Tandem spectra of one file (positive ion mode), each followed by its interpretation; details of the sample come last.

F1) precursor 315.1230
70.0655 [31]; 84.0811 [34]; 86.0967 [42]; 105.0337 [150] C7H5O+ benzoyl; 116.0707 [29]; 149.0600 [1000] C9H9O2+ (*CCOC(=O)c1ccccc1); 150.0633 [98]; 227.0377 [21]; 297.0865 [27]; 299.1034 [56].
Annotation: [M+H]+ of C18H18O5, probably Diethylene glycol dibenzoate, O=C(OCCOCCOC(=O)c1ccccc1)c1ccccc1. Confidence 0.83. tR 2.1 min.
Possible structures for C18H18O5 [M+H]+ (probability): Diethylene glycol dibenzoate, O=C(OCCOCCOC(=O)c1ccccc1)c1ccccc1 (83%); not listed (17%)

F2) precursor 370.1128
70.0655 [172] C4H8N+; 72.0811 [227] C4H10N+; 84.0810 [116] C5H10N+; 86.0965 [114] C5H12N+; 104.1071 [153]; 116.0708 [98] C5H10NO2+; 162.0552 [147] C9H8NO2+; 183.1130 [82] C9H15N2O2+ loss of C6H2N3NaO3; 256.0795 [109]; 370.1128 [1000] C15H17N5NaO5+ precursor.
Annotation: Ion formula probably C15H17N5NaO5+. Another ion of the same compound would help confirm this. Confidence 0.70. tR 2.1 min.

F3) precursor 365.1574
70.0655 [49] C4H8N+; 121.0650 [335] C8H9O+; 123.0794 [51]; 132.0448 [74] C8H6NO+; 244.1085 [60] C13H14N3O2+ loss of C2H7N3O3; 246.1129 [157]; 330.1201 [1000] C15H16N5O4+ loss of H2O + NH3; 331.1234 [143]; 348.1308 [674] C15H18N5O5+ loss of NH3; 349.1343 [127].
Annotation: Ion formula probably C15H21N6O5+. Confidence 0.71. tR 2.1 min.

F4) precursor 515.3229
70.0656 [369] C4H8N+; 72.0811 [212] C4H10N+; 84.0811 [338] C5H10N+; 86.0966 [142] C5H12N+; 112.1123 [1000] C7H14N+; 116.0707 [128] C5H10NO2+; 129.1388 [555] C7H17N2+; 206.1179 [364] C12H16NO2+; 222.1126 [257] C12H16NO3+; 515.3234 [349] C28H43N4O5+ precursor.
Annotation: Ion C28H43N4O5+, likely [M+H]+ of C28H42N4O5; structure open. Confidence 0.76. tR 2.1 min.

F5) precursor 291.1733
71.0495 [179] C4H7O+; 81.0702 [335] C6H9+; 84.0810 [590] C5H10N+; 98.0966 [245] C6H12N+ loss of C7H15NO3S; 132.0844 [1000] C6H14NS+ loss of C7H13NO3; 219.1386 [190]; 221.1539 [198]; 237.1489 [203]; 239.1642 [164]; 291.1719 [318] C13H27N2O3S+ precursor.
Annotation: Ion C13H27N2O3S+, likely [M+H]+ of C13H26N2O3S; structure open. Class: Carboxylic acids and derivatives. This scan alone may not settle the call. Confidence 0.85. tR 2.1 min.

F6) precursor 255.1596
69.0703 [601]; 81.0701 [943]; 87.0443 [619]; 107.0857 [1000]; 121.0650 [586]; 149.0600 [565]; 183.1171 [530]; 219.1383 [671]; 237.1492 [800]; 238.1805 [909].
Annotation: Mass differences fit H2O to 237.1492, 2 H2O to 219.1383. By mass alone: 121.0650 C8H9O+, 107.0857 C8H11+, 87.0443 C4H7O2+, 81.0701 C6H9+, 69.0703 C5H9+. tR 2.1 min.

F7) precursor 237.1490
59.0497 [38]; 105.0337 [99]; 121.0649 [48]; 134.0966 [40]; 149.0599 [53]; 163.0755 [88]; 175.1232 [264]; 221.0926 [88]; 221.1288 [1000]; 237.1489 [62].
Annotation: Ion C14H21O3+, likely [M+H]+ of C14H20O3; structure open. Some main peaks are unassigned, so the spectrum may be mixed. tR 2.2 min.

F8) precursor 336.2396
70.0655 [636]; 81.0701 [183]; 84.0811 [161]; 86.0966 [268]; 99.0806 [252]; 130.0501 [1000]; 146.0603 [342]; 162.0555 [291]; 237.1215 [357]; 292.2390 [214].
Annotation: By mass alone: 130.0501 C5H8NO3+, 99.0806 C6H11O+, 86.0966 C5H12N+, 84.0811 C5H10N+, 81.0701 C6H9+, 70.0655 C4H8N+. Possible markers: 86.0966 (leucine or isoleucine immonium), 84.0811 (lysine or pipecolate immonium), 70.0655 (proline immonium). tR 2.2 min.

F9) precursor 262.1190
70.0655 [133] C4H8N+ loss of C9H8N2O3; 113.0711 [307] C5H9N2O+ loss of C8H7NO2; 116.0708 [700] C5H10NO2+ loss of C8H6N2O; 120.0810 [579] C8H10N+ loss of C5H6N2O3; 150.0552 [61] C8H8NO2+ loss of C5H8N2O; 191.1068 [41] C12H15O2+ loss of CHN3O; 209.1172 [54]; 234.1240 [1000] C12H16N3O2+ loss of CO; 235.1276 [150]; 262.1185 [80] C13H16N3O3+ precursor.
Annotation: Ion formula probably C13H16N3O3+. Confidence 0.66. tR 2.2 min.

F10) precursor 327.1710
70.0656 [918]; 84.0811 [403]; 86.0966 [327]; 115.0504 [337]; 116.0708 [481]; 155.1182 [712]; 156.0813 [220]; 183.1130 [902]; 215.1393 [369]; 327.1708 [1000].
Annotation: Ranked ion formulas (unconfirmed): C19H23N2O3+, score 0.79. Top candidate: [M+H]+ of C19H22N2O3. Under C19H23N2O3+: assigned ions: 183.1130 C9H15N2O2+, 156.0813 C11H10N+, 155.1182 C8H15N2O+, 116.0708 C5H10NO2+, 115.0504 C4H7N2O2+, 86.0966 C5H12N+, 84.0811 C5H10N+, 70.0656 C4H8N+. tR 2.2 min.

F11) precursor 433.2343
70.0655 [941] C4H8N+; 72.0812 [1000] C4H10N+; 84.0811 [206] C5H10N+; 86.0966 [533] C5H12N+; 120.0808 [154] C8H10N+; 143.0818 [418] C6H11N2O2+; 149.0600 [463] C9H9O2+; 191.0704 [155] C11H11O3+; 231.0768 [161] C12H11N2O3+; 433.2350 [329] C23H33N2O6+ precursor.
Annotation: Composition C23H33N2O6+; not identified further. This scan alone may not settle the call. Confidence 0.97. tR 2.2 min.

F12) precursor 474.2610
72.0811 [624] C4H10N+; 123.0442 [106] C7H7O2+ (*Cc1ccc(O)c(O)c1); 165.0549 [148] C9H9O3+ (*C(=O)CCc1ccc(O)c(O)c1); 221.1288 [193] C12H17N2O2+; 222.1128 [1000] C12H16NO3+ (*CCCNC(=O)CCc1ccc(O)c(O)c1); 223.1162 [118]; 236.1284 [71] C13H18NO3+ (*CCCCNC(=O)CCc1ccc(O)c(O)c1); 292.2023 [63] C16H26N3O2+ loss of C9H10O4; 293.1864 [79] C16H25N2O3+ loss of C9H11NO3; 474.2605 [200] C25H36N3O6+ precursor.
Annotation: [M+H]+ of C25H35N3O6, probably Di-dihydrocaffeoyl spermidine, O=C(CCc1ccc(O)c(O)c1)NCCCCNCCCNC(=O)CCc1ccc(O)c(O)c1. Confidence 0.79. tR 2.2 min.
Possible structures for C25H35N3O6 [M+H]+ (probability): Di-dihydrocaffeoyl spermidine, O=C(CCc1ccc(O)c(O)c1)NCCCCNCCCNC(=O)CCc1ccc(O)c(O)c1 (79%); NCCCCN(CCCNC(=O)CCc1ccc(O)c(O)c1)C(=O)CCc1ccc(O)c(O)c1 (6%); NCCCNCCCCN(C(=O)CCc1ccc(O)c(O)c1)C(=O)CCc1ccc(O)c(O)c1 (3%); NCCCN(CCCCNC(=O)CCc1ccc(O)c(O)c1)C(=O)CCc1ccc(O)c(O)c1 (3%); not listed (9%)

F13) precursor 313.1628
86.0966 [51]; 105.0337 [140] C7H5O+; 136.0397 [110]; 137.0428 [94]; 149.0600 [1000] C9H9O2+ loss of C5H17NaO4; 168.1020 [59]; 188.0705 [54]; 267.0911 [65]; 285.1015 [51]; 313.1632 [284] C14H26NaO6+ precursor.
Annotation: Ion formula probably C14H26NaO6+. Another ion of the same compound would help confirm this. Confidence 0.68. tR 2.2 min.

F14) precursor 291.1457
70.0656 [1000] C4H8N+; 71.0689 [48]; 85.0287 [55] C4H5O2+; 85.0650 [31]; 112.0871 [480] C5H10N3+ loss of C9H9NO3; 139.0869 [31]; 162.0553 [170] C9H8NO2+ loss of C5H11N3O; 190.0502 [24]; 257.1287 [26]; 291.1458 [147] C14H19N4O3+ precursor.
Annotation: Ion formula probably C14H19N4O3+. The call may need more than this one scan. Confidence 0.66. tR 2.2 min.
Possible structures for C14H18N4O3 [M+H]+ (probability): N=C(N)NCC(O)CC(=O)NC(=O)C=Cc1ccccc1 (in silico) (13%); not listed (87%)

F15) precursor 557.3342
70.0656 [150] C4H8N+; 98.0965 [107] C6H12N+; 100.0758 [210] C5H10NO+; 112.1123 [396] C7H14N+; 129.1389 [288] C7H17N2+; 151.0755 [113] C9H11O2+; 191.0706 [1000] C11H11O3+; 192.0736 [113]; 248.1286 [200] C14H18NO3+; 557.3345 [193] C30H45N4O6+ precursor.
Annotation: Ion formula probably C30H45N4O6+. Confidence 0.56. tR 2.2 min.

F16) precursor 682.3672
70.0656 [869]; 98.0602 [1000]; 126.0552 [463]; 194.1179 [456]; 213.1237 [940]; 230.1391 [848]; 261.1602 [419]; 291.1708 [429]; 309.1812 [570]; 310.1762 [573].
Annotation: By mass alone: 126.0552 C6H8NO2+, 98.0602 C5H8NO+, 70.0656 C4H8N+. Possible markers: 70.0656 (proline immonium). tR 2.2 min.

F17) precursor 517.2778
70.0656 [381] C4H8N+; 72.0812 [133] C4H10N+; 86.0966 [319] C5H12N+; 91.8922 [143]; 110.0714 [107] C5H8N3+; 116.0708 [96] C5H10NO2+; 120.0811 [99] C8H10N+; 162.0550 [161] C9H8NO2+; 247.1129 [99] C18H15O+; 517.2793 [1000] C28H38N4NaO4+ precursor.
Annotation: Ion C28H38N4NaO4+, likely [M+Na]+ of C28H38N4O4; structure open. Another ion of the same compound would help confirm this. Confidence 0.82. tR 2.3 min.

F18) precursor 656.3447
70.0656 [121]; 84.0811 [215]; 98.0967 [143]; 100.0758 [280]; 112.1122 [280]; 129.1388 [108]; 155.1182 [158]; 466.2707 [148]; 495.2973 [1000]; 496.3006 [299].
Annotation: By mass alone: 155.1182 C8H15N2O+, 129.1388 C7H17N2+, 112.1122 C7H14N+, 100.0758 C5H10NO+, 98.0967 C6H12N+, 84.0811 C5H10N+, 70.0656 C4H8N+. Possible markers: 84.0811 (lysine or pipecolate immonium). tR 2.3 min.

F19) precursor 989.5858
84.0811 [145] C5H10N+; 98.0966 [107] C6H12N+; 100.0758 [198] C5H10NO+; 112.1123 [224] C7H14N+; 155.1178 [114] C8H15N2O+; 434.3551 [61]; 452.2563 [109]; 466.2704 [97] C27H36N3O4+; 495.2974 [1000]; 496.3012 [342].
Annotation: Ion formula probably C56H77N8O8+. Confidence 0.69. tR 2.3 min.

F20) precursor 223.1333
58.0657 [722]; 93.0700 [989] C7H9+ loss of C6H10O3; 119.0493 [421] C8H7O+ loss of C5H12O2; 121.0650 [647] C8H9O+ loss of C5H10O2; 125.0600 [378] C7H9O2+ loss of C6H10O; 163.1120 [1000] C11H15O+ loss of C2H4O2; 165.0549 [906] C9H9O3+ loss of C4H10; 167.0706 [480] C9H11O3+ loss of C4H8; 178.1232 [344]; 223.1333 [537] C13H19O3+ precursor.
Annotation: Ion C13H19O3+, likely [M+H]+ of C13H18O3; structure open. Confidence 0.76. tR 2.3 min.

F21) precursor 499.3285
58.0657 [80] C3H8N+; 84.0810 [191] C5H10N+; 107.0493 [121] C7H7O+; 112.1123 [1000] C7H14N+; 113.1156 [87]; 129.1389 [561] C7H17N2+; 205.1339 [111] C12H17N2O+; 206.1179 [653] C12H16NO2+; 277.1915 [161] C16H25N2O2+; 499.3287 [333] C28H43N4O4+ precursor.
Annotation: Tentatively O=C(CCc1ccccc1O)NCCCNCCCCNCCCNC(=O)CCc1ccccc1O or a related isomer (C28H42N4O4, [M+H]+). Confidence 0.51. tR 2.3 min.
Possible structures for C28H42N4O4 [M+H]+ (probability): O=C(CCc1ccccc1O)NCCCNCCCCNCCCNC(=O)CCc1ccccc1O (17%); NCCCNCCCCN(CCCNC(=O)CCc1ccc(O)cc1)C(=O)CCc1ccc(O)cc1 (in silico) (7%); O=C(CCc1ccc(O)cc1)NCCCNCCCCNCCCNC(=O)CCc1ccc(O)cc1 (4%); not listed (72%)

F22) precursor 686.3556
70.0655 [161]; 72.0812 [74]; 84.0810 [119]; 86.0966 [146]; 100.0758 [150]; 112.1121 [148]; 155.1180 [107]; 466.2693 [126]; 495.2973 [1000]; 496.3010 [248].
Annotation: By mass alone: 155.1180 C8H15N2O+, 112.1121 C7H14N+, 100.0758 C5H10NO+, 86.0966 C5H12N+, 84.0810 C5H10N+, 72.0812 C4H10N+, 70.0655 C4H8N+. Possible markers: 70.0655 (proline immonium). tR 2.3 min.

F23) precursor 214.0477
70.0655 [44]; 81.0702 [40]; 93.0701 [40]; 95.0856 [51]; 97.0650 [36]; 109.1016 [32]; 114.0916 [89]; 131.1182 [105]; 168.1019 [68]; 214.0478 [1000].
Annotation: Ion formula probably C10H9NNaO3+. Another ion of the same compound would help confirm this. tR 2.3 min.

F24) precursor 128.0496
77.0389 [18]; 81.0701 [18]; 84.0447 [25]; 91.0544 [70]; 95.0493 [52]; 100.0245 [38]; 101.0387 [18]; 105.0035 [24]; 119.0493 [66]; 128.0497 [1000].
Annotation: Composition C9H6N+; not identified further. Another ion of the same compound would help confirm this. tR 2.3 min.

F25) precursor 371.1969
60.0813 [250] C3H10N+; 70.0656 [446] C4H8N+; 84.0811 [249] C5H10N+; 86.0967 [386] C5H12N+; 110.0715 [644]; 136.0762 [243] C8H10NO+; 156.0772 [263]; 162.0553 [655] C9H8NO2+; 324.2286 [257]; 371.1974 [1000] C21H27N2O4+ precursor.
Annotation: Ion C21H27N2O4+, likely [M]+ of C21H27N2O4; structure open. This scan alone may not settle the call. Confidence 0.79. tR 2.3 min.
Possible structures for C21H27N2O4 [M]+ (probability): C[N+](C)(C)C(Cc1ccc(O)cc1)C(=O)NC(Cc1ccccc1)C(=O)O (in silico) (18%); not listed (82%)

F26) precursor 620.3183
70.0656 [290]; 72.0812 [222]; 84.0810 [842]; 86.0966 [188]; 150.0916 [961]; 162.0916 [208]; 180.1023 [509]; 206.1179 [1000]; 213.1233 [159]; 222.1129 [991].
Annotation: By mass alone: 150.0916 C9H12NO+, 86.0966 C5H12N+, 84.0810 C5H10N+, 72.0812 C4H10N+, 70.0656 C4H8N+. Possible markers: 86.0966 (leucine or isoleucine immonium), 84.0810 (lysine or pipecolate immonium), 70.0656 (proline immonium). Ranked ion formulas (unconfirmed): C31H46N3O10+, score 0.34. tR 2.3 min.

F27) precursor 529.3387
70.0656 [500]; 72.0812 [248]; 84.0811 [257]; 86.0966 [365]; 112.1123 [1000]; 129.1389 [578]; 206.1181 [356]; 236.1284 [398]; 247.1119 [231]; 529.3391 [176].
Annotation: By mass alone: 129.1389 C7H17N2+, 112.1123 C7H14N+, 86.0966 C5H12N+, 84.0811 C5H10N+, 72.0812 C4H10N+, 70.0656 C4H8N+. Possible markers: 86.0966 (leucine or isoleucine immonium), 84.0811 (lysine or pipecolate immonium), 70.0656 (proline immonium). Ranked ion formulas (unconfirmed): C29H45N4O5+, score 0.13. tR 2.3 min.

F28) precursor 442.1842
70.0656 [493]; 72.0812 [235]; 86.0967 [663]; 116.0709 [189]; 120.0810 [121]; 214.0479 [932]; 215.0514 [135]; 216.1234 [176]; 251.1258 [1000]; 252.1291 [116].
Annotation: By mass alone: 120.0810 C8H10N+, 116.0709 C5H10NO2+, 86.0967 C5H12N+, 72.0812 C4H10N+, 70.0656 C4H8N+. Possible markers: 86.0967 (leucine or isoleucine immonium), 70.0656 (proline immonium). tR 2.3 min.

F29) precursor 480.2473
70.0656 [123] C4H8N+; 72.0811 [40] C4H10N+; 84.0809 [32] C5H10N+; 86.0966 [59] C5H12N+; 110.0715 [31] C5H8N3+; 116.0709 [41] C5H10NO2+; 120.0809 [29] C8H10N+; 213.1238 [32] C10H17N2O3+; 316.2007 [23] C16H27N3NaO2+ loss of C9H8O3; 480.2475 [1000] C25H35N3NaO5+ precursor.
Annotation: Ion C25H35N3NaO5+, likely [M+Na]+ of C25H35N3O5; structure open. Another ion of the same compound would help confirm this. Confidence 0.85. tR 2.4 min.

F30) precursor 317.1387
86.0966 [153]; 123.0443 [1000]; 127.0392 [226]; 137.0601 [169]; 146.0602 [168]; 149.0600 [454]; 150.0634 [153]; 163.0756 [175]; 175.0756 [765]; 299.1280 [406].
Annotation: Mass differences fit H2O to 299.1280. By mass alone: 137.0601 C8H9O2+, 127.0392 C6H7O3+, 123.0443 C7H7O2+, 86.0966 C5H12N+. Possible markers: 86.0966 (leucine or isoleucine immonium). Ranked ion formulas (unconfirmed): C12H22N4O4P+, score 0.21. tR 2.4 min.

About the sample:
Species: Mus musculus
MS platform: Q Exactive
Study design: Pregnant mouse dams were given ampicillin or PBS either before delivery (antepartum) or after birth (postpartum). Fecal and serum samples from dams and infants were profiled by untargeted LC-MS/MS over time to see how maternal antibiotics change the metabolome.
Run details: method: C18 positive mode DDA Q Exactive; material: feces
Title: Maternal Infant Mouse Antibiotics
Tags: antibiotics, milk
